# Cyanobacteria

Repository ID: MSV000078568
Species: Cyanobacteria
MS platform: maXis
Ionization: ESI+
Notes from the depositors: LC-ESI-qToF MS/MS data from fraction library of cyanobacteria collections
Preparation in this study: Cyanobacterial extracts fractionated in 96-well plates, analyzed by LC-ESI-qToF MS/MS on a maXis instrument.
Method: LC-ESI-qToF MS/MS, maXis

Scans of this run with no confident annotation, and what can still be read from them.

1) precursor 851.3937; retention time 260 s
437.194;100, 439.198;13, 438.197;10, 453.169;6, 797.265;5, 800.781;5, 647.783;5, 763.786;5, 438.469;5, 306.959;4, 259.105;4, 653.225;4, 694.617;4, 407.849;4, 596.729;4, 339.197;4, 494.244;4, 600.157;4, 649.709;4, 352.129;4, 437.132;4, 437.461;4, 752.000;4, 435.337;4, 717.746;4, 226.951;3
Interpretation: Ion formula probably C48H60NaO12+. This scan alone may not settle the call. Confidence 0.77.
Peaks: 259.105 C8H19O9+

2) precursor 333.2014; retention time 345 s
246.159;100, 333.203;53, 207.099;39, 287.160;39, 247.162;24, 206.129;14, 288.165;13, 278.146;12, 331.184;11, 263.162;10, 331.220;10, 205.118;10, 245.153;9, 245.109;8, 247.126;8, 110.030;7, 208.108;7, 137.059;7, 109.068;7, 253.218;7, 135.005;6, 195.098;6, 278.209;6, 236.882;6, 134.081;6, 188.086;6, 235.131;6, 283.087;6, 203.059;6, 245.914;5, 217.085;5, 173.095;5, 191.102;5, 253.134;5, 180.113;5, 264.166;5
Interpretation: Ion formula probably C18H30NaO4+. Confidence 0.53.
Structure candidates for C18H30O4 [M+Na]+, most likely first: CCC(C)C(=O)CC=CCC1CC1CC(O)C(CC)C(=O)O, p=0.06; ketomycolic acid type-3 (XIII'), CCC(C)C(=O)CC1CC1CC=CCC(O)C(CC)C(=O)O, p=0.05; something else, p=0.89
Peaks: 135.005 C5H4NaO3+; 195.098 C9H16NaO3+; 205.118 C11H18NaO2+; 217.085 C11H14NaO3+; 253.218 C16H29O2+ (loss of C2HNaO2); 287.160 C16H24NaO3+ (loss of C2H6O); 333.203 C18H30NaO4+ (precursor)

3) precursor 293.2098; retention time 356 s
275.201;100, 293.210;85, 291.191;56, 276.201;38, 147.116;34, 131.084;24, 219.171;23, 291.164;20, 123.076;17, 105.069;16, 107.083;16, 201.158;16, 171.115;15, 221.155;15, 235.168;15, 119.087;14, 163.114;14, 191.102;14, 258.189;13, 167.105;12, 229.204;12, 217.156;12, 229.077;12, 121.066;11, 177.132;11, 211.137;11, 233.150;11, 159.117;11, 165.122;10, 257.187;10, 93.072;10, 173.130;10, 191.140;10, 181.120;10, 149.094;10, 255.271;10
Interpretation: Ion formula probably C18H29O3+.

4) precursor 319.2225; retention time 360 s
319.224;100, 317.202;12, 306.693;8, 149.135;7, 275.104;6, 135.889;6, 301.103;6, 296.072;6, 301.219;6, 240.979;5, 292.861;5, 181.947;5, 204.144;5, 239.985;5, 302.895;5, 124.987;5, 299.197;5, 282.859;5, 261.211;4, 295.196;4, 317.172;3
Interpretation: Ion formula probably C18H32NaO3+. This ion alone may not settle the call.

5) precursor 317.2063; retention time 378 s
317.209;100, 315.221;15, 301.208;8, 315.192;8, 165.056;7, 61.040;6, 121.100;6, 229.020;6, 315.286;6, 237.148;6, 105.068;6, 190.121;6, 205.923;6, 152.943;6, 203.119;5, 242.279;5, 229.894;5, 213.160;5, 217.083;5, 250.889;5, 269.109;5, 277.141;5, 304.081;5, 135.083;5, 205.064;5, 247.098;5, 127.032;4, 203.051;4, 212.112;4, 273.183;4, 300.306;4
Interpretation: Ion formula probably C18H30NaO3+. This ion alone may not settle the call.

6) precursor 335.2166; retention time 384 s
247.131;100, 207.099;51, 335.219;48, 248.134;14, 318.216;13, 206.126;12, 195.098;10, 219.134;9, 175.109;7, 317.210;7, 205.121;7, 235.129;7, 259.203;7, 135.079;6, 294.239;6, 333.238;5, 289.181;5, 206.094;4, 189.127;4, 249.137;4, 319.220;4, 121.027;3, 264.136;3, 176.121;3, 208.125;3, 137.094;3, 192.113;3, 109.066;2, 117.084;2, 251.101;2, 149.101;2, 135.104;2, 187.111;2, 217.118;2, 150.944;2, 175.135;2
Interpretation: C18H32NaO4+; most likely C18H32O4 as [M+Na]+. No structure assigned. This scan alone may not settle the call. Confidence 0.70.
Peaks: 175.109 C10H16NaO+; 195.098 C9H16NaO3+; 205.121 C11H18NaO2+; 207.099 C10H16NaO3+; 219.134 C12H20NaO2+; 235.129 C12H20NaO3+; 247.131 C13H20NaO3+ (loss of C5H12O); 317.210 C18H30NaO3+ (loss of H2O); 335.219 C18H32NaO4+ (precursor)

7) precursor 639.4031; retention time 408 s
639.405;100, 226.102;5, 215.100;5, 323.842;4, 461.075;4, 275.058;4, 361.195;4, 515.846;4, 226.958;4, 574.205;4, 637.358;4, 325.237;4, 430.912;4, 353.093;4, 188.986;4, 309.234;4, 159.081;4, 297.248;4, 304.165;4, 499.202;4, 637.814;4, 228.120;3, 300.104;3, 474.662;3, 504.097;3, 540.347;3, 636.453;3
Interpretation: Ion formula probably C33H60NaO10+. This ion alone may not settle the call.

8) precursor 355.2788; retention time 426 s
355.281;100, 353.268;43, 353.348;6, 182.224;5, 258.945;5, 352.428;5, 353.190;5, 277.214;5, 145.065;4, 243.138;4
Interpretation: Ion formula probably C19H40NaO4+. This ion alone may not settle the call.
